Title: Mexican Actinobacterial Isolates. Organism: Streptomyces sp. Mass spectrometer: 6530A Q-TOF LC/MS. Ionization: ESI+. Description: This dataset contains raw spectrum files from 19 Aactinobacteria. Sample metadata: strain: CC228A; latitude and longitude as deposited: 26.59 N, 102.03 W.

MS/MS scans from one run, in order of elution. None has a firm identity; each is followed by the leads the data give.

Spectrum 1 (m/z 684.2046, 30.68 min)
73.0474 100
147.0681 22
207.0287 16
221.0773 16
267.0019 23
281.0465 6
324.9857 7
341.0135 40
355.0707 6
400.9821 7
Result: Reads as siloxane background ion.

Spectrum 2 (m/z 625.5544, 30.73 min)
69.0709 6 C5H9+
70.0655 55 C4H8N+
81.0687 8 C6H9+
83.0865 6 C6H11+
97.1003 5 C7H13+
113.0695 6 C5H9N2O+
115.0858 100 C5H11N2O+
116.0701 13 C5H10NO2+
133.0984 6 C5H13N2O2+
351.2995 8 C21H39N2O2+
Result: C37H73N2O5+; most likely C37H72N2O5 as [M+H]+. No structure assigned. Class: Carboxylic acids and derivatives.
Possible structures for C37H72N2O5 [M+H]+ (probability): Ornithine-containing lipid, CC(C)CCCCCCCCCCCC(=O)OC(CCCCCCCCCCCC(C)C)CC(=O)NC(CCCN)C(=O)O 13%; something else 87%

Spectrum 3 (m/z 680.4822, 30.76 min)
57.0695 48 C4H9+ from *C(C)(C)C
70.0729 11
71.0861 9 C5H11+
100.0783 13
187.1077 7
383.1308 26
439.1988 54 C26H32O4P+
495.2685 100 C30H40O4P+
551.3437 11
Result: [M+NH4]+ of C42H63O4P, probably Tris(2,4-di-tert-butylphenyl)phosphate, CC(C)(C)c1ccc(OP(=O)(Oc2ccc(C(C)(C)C)cc2C(C)(C)C)Oc2ccc(C(C)(C)C)cc2C(C)(C)C)c(C(C)(C)C)c1. A better scan would help confirm this.
Possible structures for C42H63O4P [M+NH4]+ (probability): Tris(2,4-di-tert-butylphenyl)phosphate, CC(C)(C)c1ccc(OP(=O)(Oc2ccc(C(C)(C)C)cc2C(C)(C)C)Oc2ccc(C(C)(C)C)cc2C(C)(C)C)c(C(C)(C)C)c1 78%; something else 22%

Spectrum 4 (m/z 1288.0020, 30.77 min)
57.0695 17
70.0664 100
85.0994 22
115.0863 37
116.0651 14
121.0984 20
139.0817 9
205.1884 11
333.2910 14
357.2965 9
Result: Small ions: 115.0863 C5H11N2O+, 85.0994 C6H13+, 70.0664 C4H8N+, 57.0695 C4H9+. Formula: undetermined. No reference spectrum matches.

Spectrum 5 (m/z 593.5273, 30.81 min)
69.0652 6
70.0645 34 C4H8N+
71.0829 22
93.0699 11 C7H9+
98.0601 14 C5H8NO+
111.1171 18 C8H15+
115.0879 100 C5H11N2O+
141.0650 7 C6H9N2O2+
351.2867 4 C22H39O3+
Result: Best ion formula, uncertain: C36H69N2O4+.
Possible structures for C36H68N2O4 [M+H]+ (probability): CCCCCCCCCCCCCCCC(=O)OC(CCCCCCCCCCCC)CC(=O)NC1CCCNC1=O (in silico) 12%; something else 88%

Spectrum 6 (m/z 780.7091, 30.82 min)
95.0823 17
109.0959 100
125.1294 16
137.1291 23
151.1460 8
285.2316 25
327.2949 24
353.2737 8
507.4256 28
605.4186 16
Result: Best ion formula, uncertain: C48H94NO6+. Much of the strong signal is not assigned to this ion.

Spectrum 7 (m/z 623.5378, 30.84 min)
69.0684 5 C5H9+
70.0661 22 C4H8N+
97.0748 5 C5H9N2+
112.0741 7 C6H10NO+
113.0680 6
115.0875 100 C5H11N2O+
116.0723 10 C5H10NO2+
125.0976 34 C8H13O+
135.1140 6 C5H15N2O2+
352.2718 18
Result: Best ion formula, uncertain: C37H71N2O5+.
Possible structures for C37H70N2O5 [M+H]+ (probability): CCCCCCCCC=CCCCC(CCCCCCCC(=O)NC(CCCN)C(=O)O)OC(=O)CCCCCCCCC 7%; CCCCCCC=CCCCCCCCC(=O)OC(CCCCCCCC)CCCCCCC(=O)NC(CCCN)C(=O)O 5%; CCCCCCCCC=CCCCCCCCCCCCC(=O)OC(CCC)CCCCCC(=O)NC(CCCN)C(=O)O 4%; CCCCCC=CCCCCCCCC(=O)OC(CCCCCCCC)CCCCCCCC(=O)NC(CCCN)C(=O)O 3%; something else 81%

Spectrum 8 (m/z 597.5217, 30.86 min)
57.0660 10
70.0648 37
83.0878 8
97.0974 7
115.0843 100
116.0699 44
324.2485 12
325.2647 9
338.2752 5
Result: Best ion formula, uncertain: C35H69N2O5+. A better scan would help confirm this.

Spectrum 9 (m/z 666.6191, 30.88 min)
57.0689 100 C4H9+
74.0960 70
81.0688 95 C6H9+
100.0737 46
107.0822 54
121.1030 56 C9H13+
123.1200 32
135.1157 81 C10H15+
147.1143 48
149.1308 48 C11H17+
Result: Best ion formula, uncertain: C45H80NO2+.

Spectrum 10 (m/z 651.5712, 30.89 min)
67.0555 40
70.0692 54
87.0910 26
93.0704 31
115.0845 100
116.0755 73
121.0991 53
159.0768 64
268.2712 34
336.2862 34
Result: Small ions: 87.0910 C4H11N2+, 67.0555 C5H7+. Formula: undetermined. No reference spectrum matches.

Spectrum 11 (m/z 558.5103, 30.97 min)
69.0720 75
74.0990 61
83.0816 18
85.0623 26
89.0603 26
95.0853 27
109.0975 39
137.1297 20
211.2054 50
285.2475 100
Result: Composition C33H68NO5+; not identified further. Much of the strong signal is not assigned to this ion.

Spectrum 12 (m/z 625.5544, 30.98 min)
70.0652 42 C4H8N+
115.0867 100 C5H11N2O+
116.0714 11 C5H10NO2+
133.0942 5
Result: C37H73N2O5+; most likely C37H72N2O5 as [M+H]+. No structure assigned. Class: Carboxylic acids and derivatives.
Possible structures for C37H72N2O5 [M+H]+ (probability): CCCCCCCCCCCCCCCC(=O)OC(CCCCCCCCCCCCC)CC(=O)NC(CCCN)C(=O)O 20%; CCCCCCCCCCCCCCCC(=O)OC(CCCCCCCC)CCCCCCC(=O)NC(CCCN)C(=O)O 5%; something else 75%

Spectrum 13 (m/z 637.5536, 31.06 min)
70.0660 57 C4H8N+
97.0980 12
107.0849 14 C8H11+
115.0861 100 C5H11N2O+
116.0650 9
161.1345 6 C12H17+
236.2351 7 C16H30N+
237.2254 7
268.2597 9
352.2844 9 C21H38NO3+
Result: Best ion formula, uncertain: C38H73N2O5+.
Possible structures for C38H72N2O5 [M+H]+ (probability): CCCCCCCCCC=CCCCCCCCC(=O)OC(CCCCCC)CCCCCCC(=O)NC(CCCN)C(=O)O 12%; CCCCCCCCC=CCCCCCCCC(=O)OC(CCCCCCC)CCCCCCC(=O)NC(CCCN)C(=O)O 8%; CCCCCC=CCCCCCCCC(=O)OC(CCCCCCCCC)CCCCCCCC(=O)NC(CCCN)C(=O)O 7%; CCCCCCCC=CCCCCCCCC(=O)OC(CCCCCCCC)CCCCCCC(=O)NC(CCCN)C(=O)O 6%; CCCCCCC=CCCCCCCCC(=O)OC(CCCCCCCC)CCCCCCCC(=O)NC(CCCN)C(=O)O 6%; something else 61%

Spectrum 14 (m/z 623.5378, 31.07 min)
69.0689 11 C5H9+
70.0650 62 C4H8N+
114.0526 17
115.0872 100 C5H11N2O+
141.0696 11 C11H9+
221.0775 9
237.2276 7
262.8148 11
352.2899 29
369.2425 12 C19H33N2O5+
Result: Best ion formula, uncertain: C37H71N2O5+.
Possible structures for C37H70N2O5 [M+H]+ (probability): CCCCCCCCC=CCCCC(CCCCCCCC(=O)NC(CCCN)C(=O)O)OC(=O)CCCCCCCCC 12%; CCCCCCCCC=CCCCCCCCCCCCC(=O)OC(CCC)CCCCCC(=O)NC(CCCN)C(=O)O 5%; CCCCCC=CCCCCCCCC(=O)OC(CCCCCCCC)CCCCCCCC(=O)NC(CCCN)C(=O)O 4%; CCCCC=CCCCCCCCC(=O)OC(CCCCCCCCC)CCCCCCCC(=O)NC(CCCN)C(=O)O 4%; something else 75%

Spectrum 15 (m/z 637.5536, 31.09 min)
70.0644 65 C4H8N+
71.0894 15
109.1099 35
113.0686 20
115.0873 100 C5H11N2O+
116.0691 34 C5H10NO2+
149.1202 20
157.0926 11
268.2565 14
308.2861 11
Result: C38H73N2O5+; most likely C38H72N2O5 as [M+H]+. No structure assigned.
Possible structures for C38H72N2O5 [M+H]+ (probability): CCCCCCCCC=CCCCC(CCCCCCCC(=O)NC(CCCN)C(=O)O)OC(=O)CCCCCCCCCC 15%; CCCCCCCCC=CCCCCCCCCCCCC(=O)OC(CCCC)CCCCCC(=O)NC(CCCN)C(=O)O 14%; CCCCC=CCCCCCCCC(=O)OC(CCCCCCCCCC)CCCCCCCC(=O)NC(CCCN)C(=O)O 7%; CCCCCCCCC=CCCCCCCCCCC(=O)OC(CCCCCC)CCCCCC(=O)NC(CCCN)C(=O)O 5%; CCCCCC=CCCCCCCCC(=O)OC(CCCCCCCCC)CCCCCCCC(=O)NC(CCCN)C(=O)O 5%; something else 54%

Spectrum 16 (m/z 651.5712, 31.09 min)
55.0531 9 C4H7+
67.0528 14 C5H7+
70.0647 45 C4H8N+
95.0878 9
101.0616 8 C5H9O2+
115.0877 100 C5H11N2O+
116.0685 26
133.0932 8
237.2153 8
377.3192 14 C23H41N2O2+
Result: [M+H]+ of C39H74N2O5; a weak lead is CCCCCCCCC=CCCCCCCCCCCCC(=O)OC(CCCCC)CCCCCC(=O)NC(CCCN)C(=O)O or something close to it.

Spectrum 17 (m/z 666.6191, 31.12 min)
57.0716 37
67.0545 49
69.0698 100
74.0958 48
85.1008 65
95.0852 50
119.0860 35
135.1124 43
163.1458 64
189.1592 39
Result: Small ions: 85.1008 C6H13+, 74.0958 C4H12N+, 69.0698 C5H9+, 57.0716 C4H9+. Formula: undetermined. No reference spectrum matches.

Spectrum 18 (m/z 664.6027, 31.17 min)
95.0870 19 C7H11+
107.0767 85
109.1030 14 C8H13+
111.0815 22 C7H11O+
116.0847 40
119.0845 100 C9H11+
149.1293 38
161.1332 43 C12H17+
163.1440 37
629.6004 21
Result: A weak lead: CE 18:3, C45H74O2, [M+NH4]+.

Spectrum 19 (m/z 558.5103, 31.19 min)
67.0543 48 C5H7+
71.0841 87 C5H11+
81.0676 63
83.0890 49
87.0465 27
95.0813 39
243.2329 60 C15H31O2+
299.2639 100
300.2533 23 C17H34NO3+
302.2230 22
Result: Best ion formula, uncertain: C33H68NO5+.

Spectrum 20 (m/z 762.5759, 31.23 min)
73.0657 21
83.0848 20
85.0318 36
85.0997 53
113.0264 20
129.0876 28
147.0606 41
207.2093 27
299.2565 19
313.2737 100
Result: Small ions: 85.0997 C6H13+, 83.0848 C6H11+. Formula: undetermined. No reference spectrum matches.

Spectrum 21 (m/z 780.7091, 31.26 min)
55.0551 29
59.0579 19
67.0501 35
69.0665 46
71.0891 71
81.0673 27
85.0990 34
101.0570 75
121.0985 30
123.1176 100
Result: Best ion formula, uncertain: C48H94NO6+.

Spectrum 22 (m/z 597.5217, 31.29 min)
70.0649 25 C4H8N+
81.0705 23 C6H9+
114.0929 10 C6H12NO+
115.0871 100 C5H11N2O+
116.0691 5 C5H10NO2+
198.1817 5
327.2892 5 C20H39O3+
338.2664 7 C20H36NO3+
387.3206 5 C21H43N2O4+
Result: C35H69N2O5+; most likely C35H68N2O5 as [M+H]+. No structure assigned.
Possible structures for C35H68N2O5 [M+H]+ (probability): 5-amino-2-(9-dodecanoyloxyoctadecanoylamino)pentanoic acid, CCCCCCCCCCCC(=O)OC(CCCCCCCCC)CCCCCCCC(=O)NC(CCCN)C(=O)O 13%; 5-amino-2-(9-decanoyloxyicosanoylamino)pentanoic acid, CCCCCCCCCCCC(CCCCCCCC(=O)NC(CCCN)C(=O)O)OC(=O)CCCCCCCCC 12%; 5-amino-2-(9-undecanoyloxynonadecanoylamino)pentanoic acid, CCCCCCCCCCC(=O)OC(CCCCCCCCCC)CCCCCCCC(=O)NC(CCCN)C(=O)O 11%; CCCCCCCCCCCCCCCC(=O)OC(CCCCCC)CCCCCCC(=O)NC(CCCN)C(=O)O 4%; something else 60%

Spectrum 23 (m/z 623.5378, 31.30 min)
69.0693 52 C5H9+
70.0672 14
93.0665 31 C2H9N2O2+
97.1011 22 C7H13+
111.1181 23 C8H15+
115.0863 100 C5H11N2O+
116.0654 36
133.0971 14 C5H13N2O2+
198.1878 18 C12H24NO+
352.2915 37
Result: [M+H]+ of C37H70N2O5; a weak lead is CCCCCCCCCC=CCCCCCCCC(=O)OC(CCCCCC)CCCCCC(=O)NC(CCCN)C(=O)O or something close to it.
Possible structures for C37H70N2O5 [M+H]+ (probability): CCCCCCCCCC=CCCCCCCCC(=O)OC(CCCCCC)CCCCCC(=O)NC(CCCN)C(=O)O 18%; CCCCCCCCC=CCCCCCCCCCC(=O)OC(CCCCC)CCCCCC(=O)NC(CCCN)C(=O)O 15%; CCCCCCC=CCCCCCCCC(=O)OC(CCCCCCCC)CCCCCCC(=O)NC(CCCN)C(=O)O 7%; CCCCCCCCC=CCCCC(CCCCCCCC(=O)NC(CCCN)C(=O)O)OC(=O)CCCCCCCCC 5%; CCCCCCCCC=CCCCCCCCC(=O)OC(CCCCCC)CCCCCCC(=O)NC(CCCN)C(=O)O 5%; something else 50%

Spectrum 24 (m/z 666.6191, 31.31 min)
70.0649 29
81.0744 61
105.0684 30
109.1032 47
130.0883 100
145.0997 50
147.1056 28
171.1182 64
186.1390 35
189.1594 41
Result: Small ions: 109.1032 C8H13+, 70.0649 C4H8N+. Formula: undetermined. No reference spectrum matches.

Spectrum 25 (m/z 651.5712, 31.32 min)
70.0658 49 C4H8N+
81.0694 6 C6H9+
96.0797 15 C6H10N+
97.0735 9
111.1168 5 C8H15+
115.0869 100 C5H11N2O+
116.0722 12 C5H10NO2+
157.1033 10
158.0854 7
347.2951 10 C23H39O2+
Result: [M+H]+ of C39H74N2O5; a weak lead is CCCCCCCCC=CCCCCCCCCCCCC(=O)OC(CCCCC)CCCCCC(=O)NC(CCCN)C(=O)O or something close to it.

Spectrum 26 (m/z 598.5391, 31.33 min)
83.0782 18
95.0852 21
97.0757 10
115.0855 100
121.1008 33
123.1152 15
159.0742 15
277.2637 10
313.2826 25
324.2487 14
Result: Best ion formula, uncertain: C36H72NO5+. Much of the strong signal is not assigned to this ion.

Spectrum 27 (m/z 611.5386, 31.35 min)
55.0553 14 C4H7+
57.0693 15 C4H9+
70.0650 79 C4H8N+
95.0846 10 C7H11+
113.0728 8 C5H9N2O+
115.0873 100 C5H11N2O+
116.0706 19 C5H10NO2+
305.2930 8 C20H37N2+
351.2988 14 C21H39N2O2+
352.2875 23 C21H38NO3+
Result: C36H71N2O5+; most likely C36H70N2O5 as [M+H]+. No structure assigned.
Possible structures for C36H70N2O5 [M+H]+ (probability): CCCCCCCCCCCCCC(CC(=O)NC(CCCN)C(=O)O)OC(=O)CCCCCCCCCCCC(C)C (in silico) 9%; NAOrn 15:0/16:0, CCCCCCCCCCCCCCC(=O)OC(CCCCCCCC)CCCCCCC(=O)NC(CCCN)C(=O)O 5%; CC(C)CCCCCCCCCCCC(=O)OC(CCCCCCCCCCC(C)C)CC(=O)NC(CCCN)C(=O)O (in silico) 3%; something else 83%

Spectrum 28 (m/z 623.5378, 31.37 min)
57.0703 21 C4H9+
69.0693 26 C5H9+
70.0651 78 C4H8N+
71.0476 22 C4H7O+
81.0657 34
115.0867 100 C5H11N2O+
116.0687 38
135.1167 22 C10H15+
333.2986 22 C19H41O4+
370.2864 19
Result: [M+H]+ of C37H70N2O5; a weak lead is CCCCCCC=CCCCCCCCC(=O)OC(CCCCCCCC)CCCCCCC(=O)NC(CCCN)C(=O)O or something close to it.
Possible structures for C37H70N2O5 [M+H]+ (probability): CCCCCCCCC=CCCCC(CCCCCCCC(=O)NC(CCCN)C(=O)O)OC(=O)CCCCCCCCC 17%; CCCCCCCCC=CCCCCCCCCCCCC(=O)OC(CCC)CCCCCC(=O)NC(CCCN)C(=O)O 15%; CCCCC=CCCCCCCCC(=O)OC(CCCCCCCCC)CCCCCCCC(=O)NC(CCCN)C(=O)O 8%; CCCCCC=CCCCCCCCC(=O)OC(CCCCCCCC)CCCCCCCC(=O)NC(CCCN)C(=O)O 8%; CCCCCCC=CCCCCCCCC(=O)OC(CCCCCCCC)CCCCCCC(=O)NC(CCCN)C(=O)O 6%; something else 46%

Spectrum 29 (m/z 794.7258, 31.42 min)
57.0711 100 C4H9+
59.0462 46
69.0705 33 C5H9+
81.0683 89 C6H9+
83.0835 41
85.1002 28 C6H13+
95.0837 35 C7H11+
109.0972 55
489.2033 55
535.4690 36 C34H63O4+
Result: Best ion formula, uncertain: C49H96NO6+.

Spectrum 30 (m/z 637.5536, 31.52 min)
70.0655 99 C4H8N+
79.0553 14 C6H7+
115.0869 100 C5H11N2O+
116.0701 44 C5H10NO2+
121.1016 23 C9H13+
125.0944 20 C8H13O+
141.0603 11
333.2877 20
352.2904 11
366.3050 10 C22H40NO3+
Result: C38H73N2O5+; most likely C38H72N2O5 as [M+H]+. No structure assigned.
Possible structures for C38H72N2O5 [M+H]+ (probability): CCCCCCCCCC=CCCCCCCCC(=O)OC(CCCCCC)CCCCCCC(=O)NC(CCCN)C(=O)O 17%; CCCCCCCCCC=CCCCCCCCC(=O)OC(CCCCCCC)CCCCCC(=O)NC(CCCN)C(=O)O (in silico) 5%; CCCCCCCCCCCC(CC(=O)NC(CCCN)C(=O)O)OC(=O)CCCCCCCCCC1CC1CCCCCC (in silico) 5%; something else 73%

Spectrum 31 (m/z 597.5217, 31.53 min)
70.0665 100 C4H8N+
71.0484 37 C4H7O+
107.0839 17 C8H11+
115.0891 77
116.0711 27 C5H10NO2+
119.0835 22
277.2610 18 C18H33N2+
324.2649 25
337.2994 15
353.2774 28 C20H37N2O3+
Result: C35H69N2O5+; most likely C35H68N2O5 as [M+H]+. No structure assigned. A better scan would help confirm this.
Possible structures for C35H68N2O5 [M+H]+ (probability): CCCCCCCCCCCCCCCC(=O)OC(CCCCCCCCCCC)CC(=O)NC(CCCN)C(=O)O (in silico) 14%; CCCCCCCCCCCCCCCC(=O)OC(CCCCCC)CCCCCCC(=O)NC(CCCN)C(=O)O 11%; something else 75%

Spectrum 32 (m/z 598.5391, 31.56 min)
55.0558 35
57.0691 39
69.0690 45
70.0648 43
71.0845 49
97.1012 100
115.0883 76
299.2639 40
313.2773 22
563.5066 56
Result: Losses from the precursor: H2O + NH3 to 563.5066. Small ions: 115.0883 C5H11N2O+, 97.1012 C7H13+, 71.0845 C5H11+, 70.0648 C4H8N+, 69.0690 C5H9+, 57.0691 C4H9+, 55.0558 C4H7+. Formula: undetermined. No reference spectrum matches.

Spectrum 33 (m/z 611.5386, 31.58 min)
70.0655 88 C4H8N+
71.0494 9 C4H7O+
81.0674 10
93.0672 7 C2H9N2O2+
97.0995 10 C7H13+
115.0870 100 C5H11N2O+
116.0724 16 C5H10NO2+
149.1333 15 C11H17+
159.0763 12 C6H11N2O3+
333.2931 16 C21H37N2O+
Result: C36H71N2O5+; most likely C36H70N2O5 as [M+H]+. No structure assigned.
Possible structures for C36H70N2O5 [M+H]+ (probability): CCCCCCCCCCCCCC(CC(=O)NC(CCCN)C(=O)O)OC(=O)CCCCCCCCCCCC(C)C (in silico) 9%; NAOrn 15:0/16:0, CCCCCCCCCCCCCCC(=O)OC(CCCCCCCC)CCCCCCC(=O)NC(CCCN)C(=O)O 5%; CC(C)CCCCCCCCCCCC(=O)OC(CCCCCCCCCCC(C)C)CC(=O)NC(CCCN)C(=O)O (in silico) 3%; something else 83%

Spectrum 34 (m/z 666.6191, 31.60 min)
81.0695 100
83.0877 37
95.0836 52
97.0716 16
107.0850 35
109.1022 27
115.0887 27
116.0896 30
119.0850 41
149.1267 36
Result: Best ion formula, uncertain: C45H80NO2+. Much of the strong signal is not assigned to this ion.
